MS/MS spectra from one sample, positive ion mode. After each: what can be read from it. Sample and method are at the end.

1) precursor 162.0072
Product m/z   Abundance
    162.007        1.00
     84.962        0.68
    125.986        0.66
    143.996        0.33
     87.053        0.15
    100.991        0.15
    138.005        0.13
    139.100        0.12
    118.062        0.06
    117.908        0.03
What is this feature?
Likely inorganic or metal-containing ion. Estimated probability 0.80. It comes off at 2.5 min.

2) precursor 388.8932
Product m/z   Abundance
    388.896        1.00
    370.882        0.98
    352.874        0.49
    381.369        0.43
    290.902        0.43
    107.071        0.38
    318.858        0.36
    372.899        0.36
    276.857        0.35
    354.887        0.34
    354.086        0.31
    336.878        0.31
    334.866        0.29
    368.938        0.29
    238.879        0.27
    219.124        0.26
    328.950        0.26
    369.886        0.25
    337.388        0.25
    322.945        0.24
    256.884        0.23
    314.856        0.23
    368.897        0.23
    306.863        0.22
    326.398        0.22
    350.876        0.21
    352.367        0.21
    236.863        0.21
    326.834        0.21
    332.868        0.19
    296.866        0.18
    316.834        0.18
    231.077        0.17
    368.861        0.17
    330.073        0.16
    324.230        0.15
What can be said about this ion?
Precursor loses H2O to 370.882, 2 H2O to 352.874. It comes off at 2.6 min.

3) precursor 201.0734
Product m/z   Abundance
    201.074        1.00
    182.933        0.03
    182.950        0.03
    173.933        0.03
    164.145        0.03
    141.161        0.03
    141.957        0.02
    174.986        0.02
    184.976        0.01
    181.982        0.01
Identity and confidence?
Tentative composition C9H13O5+. This ion alone may not settle the call. It comes off at 2.7 min.

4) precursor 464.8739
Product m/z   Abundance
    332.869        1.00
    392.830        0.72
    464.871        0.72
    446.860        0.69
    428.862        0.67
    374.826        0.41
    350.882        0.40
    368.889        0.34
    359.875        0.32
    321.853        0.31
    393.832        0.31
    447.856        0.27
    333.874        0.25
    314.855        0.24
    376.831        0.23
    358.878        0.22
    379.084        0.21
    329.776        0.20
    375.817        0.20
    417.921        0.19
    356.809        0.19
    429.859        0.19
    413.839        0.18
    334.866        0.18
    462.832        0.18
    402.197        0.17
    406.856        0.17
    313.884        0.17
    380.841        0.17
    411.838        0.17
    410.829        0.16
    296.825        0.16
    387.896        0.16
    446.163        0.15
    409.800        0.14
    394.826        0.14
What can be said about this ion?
Precursor loses H2O to 446.860. It comes off at 2.9 min.

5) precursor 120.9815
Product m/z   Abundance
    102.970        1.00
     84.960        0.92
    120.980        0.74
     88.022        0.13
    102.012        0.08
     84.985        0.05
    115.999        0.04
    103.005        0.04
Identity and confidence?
Precursor loses H2O to 102.970, 2 H2O to 84.960. It comes off at 3.0 min.

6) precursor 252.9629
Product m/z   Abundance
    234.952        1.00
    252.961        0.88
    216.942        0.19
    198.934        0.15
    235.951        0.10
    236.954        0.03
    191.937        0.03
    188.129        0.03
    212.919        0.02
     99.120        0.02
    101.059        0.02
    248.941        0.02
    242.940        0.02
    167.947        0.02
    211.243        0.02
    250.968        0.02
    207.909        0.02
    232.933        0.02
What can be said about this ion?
Likely inorganic or metal-containing ion. Estimated probability 0.80. It comes off at 3.0 min.

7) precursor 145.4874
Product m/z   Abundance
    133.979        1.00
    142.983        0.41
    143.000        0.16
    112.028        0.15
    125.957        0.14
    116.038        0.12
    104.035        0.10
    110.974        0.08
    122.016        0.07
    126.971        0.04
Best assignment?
Likely inorganic or metal-containing ion. A better scan would help confirm this. Estimated probability 0.68. It comes off at 3.3 min.

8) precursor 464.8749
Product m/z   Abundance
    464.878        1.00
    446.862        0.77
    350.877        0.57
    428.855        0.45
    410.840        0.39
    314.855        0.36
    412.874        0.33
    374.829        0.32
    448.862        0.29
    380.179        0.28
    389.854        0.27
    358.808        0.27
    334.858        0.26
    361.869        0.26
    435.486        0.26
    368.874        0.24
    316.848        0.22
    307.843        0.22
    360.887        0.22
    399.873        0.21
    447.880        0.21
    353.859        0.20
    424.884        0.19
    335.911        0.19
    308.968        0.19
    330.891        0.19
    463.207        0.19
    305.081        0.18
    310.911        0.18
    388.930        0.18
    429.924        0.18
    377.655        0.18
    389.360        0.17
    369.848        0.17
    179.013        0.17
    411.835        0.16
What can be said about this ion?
Precursor loses H2O to 446.862, 2 H2O to 428.855, 3 H2O to 410.840. It comes off at 3.4 min.

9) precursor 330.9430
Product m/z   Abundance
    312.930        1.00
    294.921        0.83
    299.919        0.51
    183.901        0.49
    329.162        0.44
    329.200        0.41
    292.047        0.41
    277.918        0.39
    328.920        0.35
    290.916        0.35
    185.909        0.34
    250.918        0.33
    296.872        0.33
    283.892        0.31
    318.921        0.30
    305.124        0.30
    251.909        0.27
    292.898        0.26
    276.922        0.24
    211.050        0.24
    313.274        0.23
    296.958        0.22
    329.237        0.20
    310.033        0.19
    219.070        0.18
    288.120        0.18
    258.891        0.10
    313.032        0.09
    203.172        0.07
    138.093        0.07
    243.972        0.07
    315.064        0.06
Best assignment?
Precursor loses H2O to 312.930, H2S to 296.958, 2 H2O to 294.921. It comes off at 3.4 min.

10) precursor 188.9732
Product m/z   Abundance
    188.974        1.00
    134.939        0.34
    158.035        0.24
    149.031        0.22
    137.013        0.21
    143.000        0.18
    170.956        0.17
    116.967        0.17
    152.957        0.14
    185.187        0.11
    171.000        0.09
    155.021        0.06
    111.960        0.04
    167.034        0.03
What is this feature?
Likely inorganic or metal-containing ion. A better scan would help confirm this. Estimated probability 0.71. It comes off at 3.5 min.

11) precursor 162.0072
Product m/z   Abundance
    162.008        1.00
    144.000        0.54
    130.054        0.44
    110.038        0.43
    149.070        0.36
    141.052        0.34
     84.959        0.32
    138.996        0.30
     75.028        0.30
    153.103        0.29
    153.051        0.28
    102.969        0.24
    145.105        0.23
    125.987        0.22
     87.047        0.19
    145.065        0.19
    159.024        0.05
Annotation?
Likely inorganic or metal-containing ion. A better scan would help confirm this. Estimated probability 0.67. It comes off at 3.5 min.

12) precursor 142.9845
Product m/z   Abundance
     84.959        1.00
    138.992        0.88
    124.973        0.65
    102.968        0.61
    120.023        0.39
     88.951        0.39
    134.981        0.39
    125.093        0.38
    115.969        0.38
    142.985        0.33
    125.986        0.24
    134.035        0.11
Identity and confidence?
Likely inorganic or metal-containing ion. A better scan would help confirm this. Estimated probability 0.74. It comes off at 3.6 min.

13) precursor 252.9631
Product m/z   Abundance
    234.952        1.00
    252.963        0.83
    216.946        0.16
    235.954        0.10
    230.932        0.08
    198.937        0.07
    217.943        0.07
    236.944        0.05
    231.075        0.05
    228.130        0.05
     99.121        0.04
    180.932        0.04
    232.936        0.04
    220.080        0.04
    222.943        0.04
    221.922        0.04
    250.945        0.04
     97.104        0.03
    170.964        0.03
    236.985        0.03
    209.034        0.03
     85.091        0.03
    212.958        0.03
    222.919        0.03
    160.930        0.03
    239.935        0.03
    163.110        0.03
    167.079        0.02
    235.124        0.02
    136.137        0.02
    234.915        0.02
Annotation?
Likely inorganic or metal-containing ion. Estimated probability 0.80. It comes off at 3.7 min.

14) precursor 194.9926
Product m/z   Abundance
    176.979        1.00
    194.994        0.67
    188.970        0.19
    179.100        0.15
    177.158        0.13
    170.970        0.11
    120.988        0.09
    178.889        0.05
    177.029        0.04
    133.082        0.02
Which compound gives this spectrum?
Likely inorganic or metal-containing ion. Estimated probability 0.80. It comes off at 4.1 min.

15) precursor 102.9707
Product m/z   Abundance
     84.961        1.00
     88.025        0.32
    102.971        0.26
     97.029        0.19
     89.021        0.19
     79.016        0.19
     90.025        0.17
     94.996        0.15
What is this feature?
Likely inorganic or metal-containing ion. A better scan would help confirm this. Estimated probability 0.78. It comes off at 4.1 min.

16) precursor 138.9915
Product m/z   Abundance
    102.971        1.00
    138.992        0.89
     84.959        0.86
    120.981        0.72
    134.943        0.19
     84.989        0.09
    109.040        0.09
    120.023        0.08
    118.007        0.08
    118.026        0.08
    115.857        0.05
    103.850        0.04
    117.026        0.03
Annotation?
Likely calcium adduct ion: CaCH7O5+. Estimated probability 0.79. It comes off at 4.1 min.

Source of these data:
Acquired on: maXis
Method: C18 reverse phase, ESI positive, maXis
Run type: blank
Dataset: Shiseido skin samples
Accession: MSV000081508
